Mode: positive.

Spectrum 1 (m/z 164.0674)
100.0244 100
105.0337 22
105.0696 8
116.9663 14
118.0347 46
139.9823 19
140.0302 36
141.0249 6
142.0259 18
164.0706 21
No annotation. tR 4.6 min.

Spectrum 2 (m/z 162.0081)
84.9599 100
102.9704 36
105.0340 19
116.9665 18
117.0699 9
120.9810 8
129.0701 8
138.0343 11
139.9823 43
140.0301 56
Reads as inorganic or metal-containing ion. Confidence 0.80. tR 4.5 min.

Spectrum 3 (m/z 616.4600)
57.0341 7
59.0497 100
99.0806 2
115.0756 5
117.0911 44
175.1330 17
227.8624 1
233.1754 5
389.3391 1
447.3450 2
[M+NH4]+ of C30H62O11, probably PPG (10), CC(O)COC(C)COC(C)COC(C)COC(C)COC(C)COC(C)COC(C)COC(C)COC(C)CO. Confidence 0.81. tR 4.4 min.
Candidates for C30H62O11 [M+NH4]+, with the chance of each: PPG (10), CC(O)COC(C)COC(C)COC(C)COC(C)COC(C)COC(C)COC(C)COC(C)COC(C)CO: 0.81 | CC(O)COC(C)COC(C)COC(C)COC(C)COCC(C)OCC(C)OCC(C)OCC(C)OCC(C)O: 0.06 | not listed: 0.13
Fragment ions: 233.1754: C12H25O4+ | 175.1330: C9H19O3+ | 117.0911: C6H13O2+ | 115.0756: C6H11O2+ | 59.0497: C3H7O+ | 57.0341: C3H5O+

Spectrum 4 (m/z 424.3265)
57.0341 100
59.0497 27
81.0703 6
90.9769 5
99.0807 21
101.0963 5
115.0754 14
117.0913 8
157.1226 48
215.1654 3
Tentatively C=CCOCC(C)OCC(C)OCC(C)OCC(C)OCC(C)OCC(C)O (C21H42O7, [M+NH4]+). Confidence 0.61. tR 4.5 min.
Candidates for C21H42O7 [M+NH4]+, with the chance of each: C=CCOCC(C)OCC(C)OCC(C)OCC(C)OCC(C)OCC(C)O: 0.61 | C=CCOC(C)COC(C)COC(C)COC(C)COC(C)COC(C)CO (in silico): 0.03 | not listed: 0.36
Fragment ions: 157.1226: C9H17O2+ | 117.0913: C6H13O2+ | 115.0754: C6H11O2+ | 101.0963: C6H13O+ | 99.0807: C6H11O+ | 81.0703: C6H9+ | 59.0497: C3H7O+ | 57.0341: C3H5O+

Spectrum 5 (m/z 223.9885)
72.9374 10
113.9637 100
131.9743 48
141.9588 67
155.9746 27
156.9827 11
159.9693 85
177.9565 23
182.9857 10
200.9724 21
Reads as inorganic or metal-containing ion. Confidence 0.80. tR 4.3 min.

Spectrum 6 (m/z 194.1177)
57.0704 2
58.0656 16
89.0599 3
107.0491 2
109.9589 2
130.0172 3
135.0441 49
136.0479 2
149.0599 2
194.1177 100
Tentatively (4-carboxyphenyl)methyl-trimethylazanium, C[N+](C)(C)Cc1ccc(C(=O)O)cc1 (C11H16NO2, [M]+). Confidence 0.57. tR 4.2 min.
Candidates for C11H16NO2 [M]+, with the chance of each: (4-carboxyphenyl)methyl-trimethylazanium, C[N+](C)(C)Cc1ccc(C(=O)O)cc1: 0.57 | (3-carboxyphenyl)methyl-trimethylazanium, C[N+](C)(C)Cc1cccc(C(=O)O)c1: 0.06 | not listed: 0.37
Fragment ions: 194.1177: C11H16NO2+ precursor | 135.0441: C8H7O2+ | 107.0491: C7H7O+ | 58.0656: C3H8N+

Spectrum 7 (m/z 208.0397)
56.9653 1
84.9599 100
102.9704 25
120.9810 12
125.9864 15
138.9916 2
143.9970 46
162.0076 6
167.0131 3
Likely calcium adduct ion: CaC7H10N3O2+. Confidence 0.80. tR 4.4 min.

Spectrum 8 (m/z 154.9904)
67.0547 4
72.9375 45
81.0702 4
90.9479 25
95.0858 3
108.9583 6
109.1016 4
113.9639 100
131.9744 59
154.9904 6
Reads as inorganic or metal-containing ion. Confidence 0.80. tR 4.5 min.

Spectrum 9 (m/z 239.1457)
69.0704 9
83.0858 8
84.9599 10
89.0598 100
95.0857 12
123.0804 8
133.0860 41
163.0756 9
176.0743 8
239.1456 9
By mass alone: 95.0857 C7H11+, 83.0858 C6H11+, 69.0704 C5H9+. tR 4.1 min.

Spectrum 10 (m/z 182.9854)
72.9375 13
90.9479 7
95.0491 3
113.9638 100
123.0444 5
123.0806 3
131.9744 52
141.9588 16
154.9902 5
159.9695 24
Reads as inorganic or metal-containing ion. Confidence 0.80. tR 4.6 min.

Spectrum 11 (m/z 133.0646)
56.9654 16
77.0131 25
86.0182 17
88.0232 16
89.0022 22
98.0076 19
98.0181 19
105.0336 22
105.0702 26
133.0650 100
Neutral losses: CO to 105.0702, C2H4 to 105.0336. By mass alone: 105.0702 C8H9+. tR 4.2 min.

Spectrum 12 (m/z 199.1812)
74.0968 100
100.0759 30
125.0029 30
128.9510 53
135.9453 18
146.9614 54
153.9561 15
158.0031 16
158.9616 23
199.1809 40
Best ion formula, uncertain: C11H23N2O+. The call may need more than this one scan. Some main peaks are unassigned, so the spectrum may be mixed. tR 4.6 min.

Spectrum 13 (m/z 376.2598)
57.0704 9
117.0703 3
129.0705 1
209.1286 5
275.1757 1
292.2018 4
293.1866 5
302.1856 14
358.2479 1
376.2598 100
[M+H]+ of C21H33N3O3, probably CC(C)(C)C(=O)Nc1cc(NC(=O)C(C)(C)C)cc(NC(=O)C(C)(C)C)c1. Confidence 0.75. tR 4.7 min.
Candidates for C21H33N3O3 [M+H]+, with the chance of each: CC(C)(C)C(=O)Nc1cc(NC(=O)C(C)(C)C)cc(NC(=O)C(C)(C)C)c1: 0.75 | not listed: 0.25
Fragment ions: 376.2598: C21H34N3O3+ precursor | 358.2479: C21H32N3O2+ | 302.1856: C17H24N3O2+ | 293.1866: C16H25N2O3+ | 292.2018: C16H26N3O2+ (piece *Nc1cc(NC(=O)C(C)(C)C)cc(NC(=O)C(C)(C)C)c1) | 275.1757: C16H23N2O2+ (piece *c1cc(NC(=O)C(C)(C)C)cc(NC(=O)C(C)(C)C)c1) | 209.1286: C11H17N2O2+ | 129.0705: C10H9+ | 117.0703: C9H9+ | 57.0704: C4H9+ (piece *C(C)(C)C)

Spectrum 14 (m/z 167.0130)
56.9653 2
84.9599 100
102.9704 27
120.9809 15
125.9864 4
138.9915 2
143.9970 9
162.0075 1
Reads as inorganic or metal-containing ion. Confidence 0.80. tR 4.3 min.

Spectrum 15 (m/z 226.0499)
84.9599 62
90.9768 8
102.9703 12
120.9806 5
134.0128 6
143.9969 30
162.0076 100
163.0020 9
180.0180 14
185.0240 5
Likely calcium adduct ion: CaC7H12N3O3+. Confidence 0.79. tR 4.3 min.

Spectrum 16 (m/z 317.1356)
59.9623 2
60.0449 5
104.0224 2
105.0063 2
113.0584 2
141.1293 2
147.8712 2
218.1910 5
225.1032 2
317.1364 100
Composition C16H22NaO5+; not identified further. A better scan would help confirm this. tR 4.5 min.

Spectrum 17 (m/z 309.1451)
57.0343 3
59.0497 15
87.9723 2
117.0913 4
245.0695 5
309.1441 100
Best ion formula, uncertain: C15H21N2O5+. The call may need more than this one scan. Confidence 0.63. tR 4.2 min.
Fragment ions: 309.1441: C15H21N2O5+ precursor | 245.0695: C13H11NO4+• | 117.0913: C6H13O2+ | 59.0497: C3H7O+ | 57.0343: C3H5O+

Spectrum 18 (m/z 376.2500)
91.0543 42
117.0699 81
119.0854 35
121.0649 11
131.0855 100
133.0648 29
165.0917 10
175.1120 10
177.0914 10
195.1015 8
By mass alone: 165.0917 C10H13O2+, 131.0855 C10H11+, 121.0649 C8H9O+, 119.0854 C9H11+, 117.0699 C9H9+, 91.0543 C7H7+. Commonly read as 91.0543 (benzyl or tropylium), though other structures fit. Tentative formulas, best first: C22H34NO4+ (score 0.46, explains 90%). tR 4.3 min.

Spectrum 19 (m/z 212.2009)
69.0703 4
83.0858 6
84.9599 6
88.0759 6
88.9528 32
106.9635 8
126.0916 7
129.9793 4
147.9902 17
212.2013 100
C13H26NO+; most likely C13H25NO as [M+H]+. No structure assigned. tR 4.5 min.

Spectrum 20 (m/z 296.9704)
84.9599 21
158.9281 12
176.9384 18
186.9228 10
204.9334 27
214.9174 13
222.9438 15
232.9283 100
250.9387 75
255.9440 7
Reads as inorganic or metal-containing ion. Confidence 0.80. tR 4.7 min.

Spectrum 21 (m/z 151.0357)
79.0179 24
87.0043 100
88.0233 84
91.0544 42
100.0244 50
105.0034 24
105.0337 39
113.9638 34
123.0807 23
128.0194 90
No annotation. tR 4.7 min.

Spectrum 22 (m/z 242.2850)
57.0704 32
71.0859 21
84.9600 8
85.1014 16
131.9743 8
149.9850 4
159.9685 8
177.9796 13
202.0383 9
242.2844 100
Composition C16H36N+; not identified further. A better scan would help confirm this. Confidence 0.98. tR 4.2 min.
Fragment ions: 242.2844: C16H36N+ precursor | 85.1014: C6H13+ | 71.0859: C5H11+ | 57.0704: C4H9+

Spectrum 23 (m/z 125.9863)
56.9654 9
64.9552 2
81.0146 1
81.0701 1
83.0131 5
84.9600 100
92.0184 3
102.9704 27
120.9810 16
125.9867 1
Likely calcium adduct ion: CaC3H4NO2+. Confidence 0.65. tR 4.4 min.

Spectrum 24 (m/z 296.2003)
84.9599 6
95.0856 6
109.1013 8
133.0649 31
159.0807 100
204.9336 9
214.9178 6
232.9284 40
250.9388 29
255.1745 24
Best ion formula, uncertain: C20H26NO+. Confidence 0.76. tR 4.2 min.
Fragment ions: 255.1745: C18H23O+ | 159.0807: C11H11O+ | 133.0649: C9H9O+ | 109.1013: C8H13+ | 95.0856: C7H11+

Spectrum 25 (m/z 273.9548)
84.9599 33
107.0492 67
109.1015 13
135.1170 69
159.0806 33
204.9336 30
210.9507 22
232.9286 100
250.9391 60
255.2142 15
Reads as inorganic or metal-containing ion. A better scan would help confirm this. Confidence 0.78. tR 4.3 min.

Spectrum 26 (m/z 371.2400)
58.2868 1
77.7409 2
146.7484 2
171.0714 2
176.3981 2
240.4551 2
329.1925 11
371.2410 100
C18H36NaO6+; most likely C18H36O6 as [M+Na]+. No structure assigned. This ion alone may not settle the call. Confidence 0.92. tR 4.1 min.
Fragment ions: 371.2410: C18H36NaO6+ precursor | 329.1925: C15H30NaO6+

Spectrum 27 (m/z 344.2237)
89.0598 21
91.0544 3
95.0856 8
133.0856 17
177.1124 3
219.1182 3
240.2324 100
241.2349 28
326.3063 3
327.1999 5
By mass alone: 95.0856 C7H11+, 89.0598 C4H9O2+. Commonly read as 89.0598 (polyethylene glycol unit), though other structures fit. tR 4.3 min.

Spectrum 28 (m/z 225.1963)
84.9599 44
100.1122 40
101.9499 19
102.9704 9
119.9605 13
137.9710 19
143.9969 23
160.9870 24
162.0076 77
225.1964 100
Composition C13H25N2O+; not identified further. Some main peaks are unassigned, so the spectrum may be mixed. tR 4.2 min.

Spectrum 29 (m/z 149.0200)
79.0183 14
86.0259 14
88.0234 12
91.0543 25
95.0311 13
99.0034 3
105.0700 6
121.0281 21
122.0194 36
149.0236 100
By mass alone: 79.0183 C5H3O+. tR 4.6 min.

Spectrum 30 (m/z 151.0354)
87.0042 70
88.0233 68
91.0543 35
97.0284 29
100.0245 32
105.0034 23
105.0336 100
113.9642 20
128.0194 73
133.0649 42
Not annotated. tR 4.3 min.

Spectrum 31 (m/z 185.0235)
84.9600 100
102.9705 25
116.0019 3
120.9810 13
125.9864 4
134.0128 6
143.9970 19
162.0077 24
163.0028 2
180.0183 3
Likely calcium adduct ion: CaC5H9N2O3+. Confidence 0.93. tR 4.4 min.

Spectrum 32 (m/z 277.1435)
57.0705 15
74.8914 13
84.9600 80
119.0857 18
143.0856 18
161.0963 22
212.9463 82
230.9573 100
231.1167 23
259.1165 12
Composition C16H21O4+; not identified further. A better scan would help confirm this. tR 4.2 min.

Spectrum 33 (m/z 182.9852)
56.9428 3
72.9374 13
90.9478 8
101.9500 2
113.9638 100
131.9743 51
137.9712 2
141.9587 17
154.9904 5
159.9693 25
Reads as inorganic or metal-containing ion. Confidence 0.80. tR 4.2 min.

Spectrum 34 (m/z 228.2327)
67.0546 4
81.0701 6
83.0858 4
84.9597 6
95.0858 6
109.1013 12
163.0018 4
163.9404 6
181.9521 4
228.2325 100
C14H30NO+; most likely C14H29NO as [M+H]+. No structure assigned. Confidence 0.76. tR 4.7 min.
Candidates for C14H29NO [M+H]+, with the chance of each: Tetradecanamide, CCCCCCCCCCCCCC(N)=O: 0.39 | not listed: 0.61
Fragment ions: 228.2325: C14H30NO+ precursor | 109.1013: C8H13+ | 95.0858: C7H11+ | 83.0858: C6H11+ | 81.0701: C6H9+ | 67.0546: C5H7+

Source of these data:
Organism or sample type: Homo sapiens
Mass spectrometer: Q Exactive
Study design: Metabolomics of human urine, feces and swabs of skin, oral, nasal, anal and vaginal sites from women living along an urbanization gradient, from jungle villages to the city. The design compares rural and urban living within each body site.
Run type: standard
Method: C18 positive ESI, Q Exactive
Material: standard mix of compounds
Title: Amerindians UrbanizationGradient
MassIVE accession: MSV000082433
